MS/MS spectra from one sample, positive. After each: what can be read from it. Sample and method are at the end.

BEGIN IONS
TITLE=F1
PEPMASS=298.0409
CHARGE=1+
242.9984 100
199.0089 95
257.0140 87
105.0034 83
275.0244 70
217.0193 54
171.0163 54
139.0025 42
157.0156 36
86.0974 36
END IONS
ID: Fragments with one fitting formula: 86.0974 C5H12N+. Often a marker: 86.0974 (leucine or isoleucine immonium); isomers are possible. Retention time: 0.7 min.

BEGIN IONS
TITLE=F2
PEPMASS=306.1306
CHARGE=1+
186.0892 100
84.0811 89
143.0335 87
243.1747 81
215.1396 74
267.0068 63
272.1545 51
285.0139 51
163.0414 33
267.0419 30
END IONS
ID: [M+Na]+ of C14H21NO5; a weak lead is 3,4,5,6-tetrahydroxy-2-(2-phenylethylamino)hexanal, O=CC(NCCc1ccccc1)C(O)C(O)C(O)CO or something close to it. Retention time: 1.0 min.

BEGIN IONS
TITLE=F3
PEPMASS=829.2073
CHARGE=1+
426.1009 100
185.0421 62 C6H10NaO5+
231.0477 31 C7H12NaO7+
427.1048 24
203.0555 15 C8H11O6+
191.0558 14 C7H11O6+
266.9854 6 C7H4N2NaO8+
166.0512 6
291.9928 4
418.0153 3
END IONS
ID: Best ion formula, uncertain: C32H42N2NaO22+. Retention time: 2.1 min.

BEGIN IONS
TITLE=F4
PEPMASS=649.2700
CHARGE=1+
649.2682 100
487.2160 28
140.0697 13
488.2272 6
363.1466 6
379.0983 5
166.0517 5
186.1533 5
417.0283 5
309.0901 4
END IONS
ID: Best ion formula, uncertain: C27H46NaO16+. This ion alone may not settle the call. Retention time: 2.3 min.

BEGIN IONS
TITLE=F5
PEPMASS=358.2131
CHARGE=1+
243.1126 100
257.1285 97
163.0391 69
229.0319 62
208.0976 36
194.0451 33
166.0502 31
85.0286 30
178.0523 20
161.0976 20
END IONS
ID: Fragments with one fitting formula: 85.0286 C4H5O2+. Candidate ion formulas, none certain: C20H28N3O3+ (62% of fragment height). Retention time: 2.5 min.

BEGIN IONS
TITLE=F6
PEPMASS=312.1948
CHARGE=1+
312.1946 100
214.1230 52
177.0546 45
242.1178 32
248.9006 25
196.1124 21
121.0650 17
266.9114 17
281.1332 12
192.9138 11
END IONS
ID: Fragments with one fitting formula: 121.0650 C8H9O+. Retention time: 3.1 min.

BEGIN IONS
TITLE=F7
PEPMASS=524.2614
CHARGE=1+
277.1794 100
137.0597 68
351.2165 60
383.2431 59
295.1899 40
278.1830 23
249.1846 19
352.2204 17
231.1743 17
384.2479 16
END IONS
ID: Mass differences fit C2H8NO4P to 383.2431. Retention time: 3.8 min.

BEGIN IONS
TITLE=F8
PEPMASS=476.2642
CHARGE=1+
119.0856 100 C9H11+
135.0804 46 C9H11O+
117.0698 25 C9H9+
133.0649 15 C9H9O+
151.0754 12 C9H11O2+
120.0888 9
121.0648 9 C8H9O+
431.2074 8 C24H31O7+ (loss of C2H7N)
129.0564 6
251.1469 6
END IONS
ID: Best ion formula, uncertain: C26H38NO7+. Retention time: 3.9 min.

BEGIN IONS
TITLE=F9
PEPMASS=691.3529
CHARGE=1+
349.2378 100 C21H33O4+
275.2002 39 C18H27O2+
350.2408 25
97.0649 24 C6H9O+
105.0699 12 C8H9+
133.1028 11
93.0709 10 C7H9+
81.0709 10 C6H9+
119.0869 8
147.1187 8
END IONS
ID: Best ion formula, uncertain: C33H55O15+. Retention time: 4.1 min.

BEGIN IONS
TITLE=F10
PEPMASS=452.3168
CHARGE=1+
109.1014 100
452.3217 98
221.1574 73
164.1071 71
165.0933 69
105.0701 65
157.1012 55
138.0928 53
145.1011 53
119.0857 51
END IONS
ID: Fragments with one fitting formula: 157.1012 C12H13+, 145.1011 C11H13+, 119.0857 C9H11+, 109.1014 C8H13+, 105.0701 C8H9+. Retention time: 4.6 min.

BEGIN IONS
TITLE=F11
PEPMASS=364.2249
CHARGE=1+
275.2003 100
173.1176 39 C9H17O3+ (loss of C9H18ClNO)
81.0701 29 C6H9+
109.1013 24 C8H13+
133.1014 22 C10H13+
107.0856 22 C8H11+
119.0856 19 C9H11+
95.0856 17 C7H11+
276.2034 15
105.0701 15 C8H9+
END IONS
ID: Best ion formula, uncertain: C18H35ClNO4+. Retention time: 4.6 min.

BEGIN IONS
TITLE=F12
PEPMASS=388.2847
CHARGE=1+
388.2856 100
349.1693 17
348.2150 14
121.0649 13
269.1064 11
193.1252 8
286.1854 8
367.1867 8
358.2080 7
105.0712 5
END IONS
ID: Best ion formula, uncertain: C24H38NO3+. Retention time: 4.7 min.

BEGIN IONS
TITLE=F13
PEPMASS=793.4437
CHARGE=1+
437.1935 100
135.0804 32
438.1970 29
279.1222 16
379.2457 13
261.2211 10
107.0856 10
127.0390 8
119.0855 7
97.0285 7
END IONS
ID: Fragments with one fitting formula: 119.0855 C9H11+, 107.0856 C8H11+. Retention time: 4.8 min.

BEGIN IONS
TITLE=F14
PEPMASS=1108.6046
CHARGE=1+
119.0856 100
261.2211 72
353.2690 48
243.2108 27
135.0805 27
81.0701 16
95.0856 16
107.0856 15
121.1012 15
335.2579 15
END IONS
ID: Fragments with one fitting formula: 119.0856 C9H11+, 107.0856 C8H11+, 95.0856 C7H11+, 81.0701 C6H9+. Retention time: 4.8 min.

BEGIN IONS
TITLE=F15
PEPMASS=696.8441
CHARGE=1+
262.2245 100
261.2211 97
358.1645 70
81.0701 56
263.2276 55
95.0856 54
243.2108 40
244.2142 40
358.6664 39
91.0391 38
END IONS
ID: Fragments with one fitting formula: 95.0856 C7H11+, 91.0391 C3H7O3+, 81.0701 C6H9+. Retention time: 4.9 min.

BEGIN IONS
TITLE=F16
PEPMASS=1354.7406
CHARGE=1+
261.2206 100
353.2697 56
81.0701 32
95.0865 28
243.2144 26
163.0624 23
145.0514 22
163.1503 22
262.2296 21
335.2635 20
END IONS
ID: Fragments with one fitting formula: 95.0865 C7H11+, 81.0701 C6H9+. Retention time: 4.9 min.

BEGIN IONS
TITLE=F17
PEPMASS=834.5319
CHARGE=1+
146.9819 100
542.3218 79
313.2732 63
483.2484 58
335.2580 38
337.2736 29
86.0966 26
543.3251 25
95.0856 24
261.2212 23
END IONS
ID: Fragments with one fitting formula: 95.0856 C7H11+, 86.0966 C5H12N+. Often a marker: 86.0966 (leucine or isoleucine immonium); isomers are possible. Retention time: 5.0 min.

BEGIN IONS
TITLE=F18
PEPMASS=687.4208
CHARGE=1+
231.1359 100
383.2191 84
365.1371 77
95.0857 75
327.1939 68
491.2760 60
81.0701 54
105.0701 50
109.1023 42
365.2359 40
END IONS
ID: Fragments with one fitting formula: 105.0701 C8H9+, 95.0857 C7H11+, 81.0701 C6H9+. Retention time: 5.3 min.

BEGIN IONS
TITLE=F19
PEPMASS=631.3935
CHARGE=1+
519.4020 100 C30H56NaO5+ (loss of CH5O4P)
181.1223 68 C11H17O2+
134.9818 51 CH5NaO4P+
163.1118 48 C11H15O+
631.3932 44 C31H61NaO9P+ precursor
520.4059 43
121.1012 30
119.0855 29 C9H11+
145.1012 28 C11H13+
221.1572 26
END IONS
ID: Likely formula C31H61O9P ([M+Na]+, ion C31H61NaO9P+). This ion alone may not settle the call. Retention time: 5.6 min.

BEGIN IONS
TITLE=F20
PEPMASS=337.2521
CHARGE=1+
121.1012 100
95.0856 98 C7H11+
119.0856 84 C9H11+
123.1184 72
145.1032 64
157.1017 62 C12H13+ (loss of C12H20O)
133.1013 57 C10H13+
107.0855 52 C8H11+
81.0701 48 C6H9+
93.0700 43 C7H9+
END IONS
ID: Best ion formula, uncertain: C24H33O+. Retention time: 5.8 min.

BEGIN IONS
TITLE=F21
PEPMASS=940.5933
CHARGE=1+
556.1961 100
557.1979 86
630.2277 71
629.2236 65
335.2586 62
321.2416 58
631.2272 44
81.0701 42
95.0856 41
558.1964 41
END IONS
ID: Best ion formula, uncertain: C51H88O13P+. The selected precursor is its M+1 isotope peak. Retention time: 5.9 min.

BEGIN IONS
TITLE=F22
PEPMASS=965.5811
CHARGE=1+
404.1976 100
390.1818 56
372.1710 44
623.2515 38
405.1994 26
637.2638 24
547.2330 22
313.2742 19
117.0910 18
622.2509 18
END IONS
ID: No annotation. Retention time: 5.9 min.

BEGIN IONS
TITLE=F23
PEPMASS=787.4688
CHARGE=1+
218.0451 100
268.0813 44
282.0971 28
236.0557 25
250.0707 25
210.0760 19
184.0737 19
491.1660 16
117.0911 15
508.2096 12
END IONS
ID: Unknown. Retention time: 6.1 min.

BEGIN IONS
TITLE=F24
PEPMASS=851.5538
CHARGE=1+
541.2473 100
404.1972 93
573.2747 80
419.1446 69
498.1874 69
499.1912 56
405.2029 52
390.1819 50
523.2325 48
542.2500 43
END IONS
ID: No annotation. Retention time: 6.3 min.

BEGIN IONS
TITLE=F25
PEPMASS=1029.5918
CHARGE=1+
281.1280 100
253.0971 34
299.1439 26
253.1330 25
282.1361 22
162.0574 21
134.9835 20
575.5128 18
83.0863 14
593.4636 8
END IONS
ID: Fragments with one fitting formula: 83.0863 C6H11+. Retention time: 6.4 min.

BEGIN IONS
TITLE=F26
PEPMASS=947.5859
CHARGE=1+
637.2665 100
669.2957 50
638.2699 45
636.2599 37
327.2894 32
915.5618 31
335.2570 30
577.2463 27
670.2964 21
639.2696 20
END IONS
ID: Mass differences fit CH4O to 915.5618. Retention time: 6.7 min.

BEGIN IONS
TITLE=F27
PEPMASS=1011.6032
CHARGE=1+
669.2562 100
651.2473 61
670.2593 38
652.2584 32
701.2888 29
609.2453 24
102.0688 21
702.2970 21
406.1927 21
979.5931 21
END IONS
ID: Unknown. Retention time: 6.9 min.

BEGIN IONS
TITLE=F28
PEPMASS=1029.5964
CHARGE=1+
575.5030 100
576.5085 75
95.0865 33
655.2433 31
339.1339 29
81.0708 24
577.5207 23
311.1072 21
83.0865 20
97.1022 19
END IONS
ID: Fragments with one fitting formula: 83.0865 C6H11+, 81.0708 C6H9+. Retention time: 6.9 min.

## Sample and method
Species: Zea mays
Acquired on: Q-Exactive
Preparation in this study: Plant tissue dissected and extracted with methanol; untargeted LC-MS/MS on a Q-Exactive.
Extract: methanol
Material: corn plant tissue
Treatment: untreated control
Project: Corn-Bacillus Interaction V
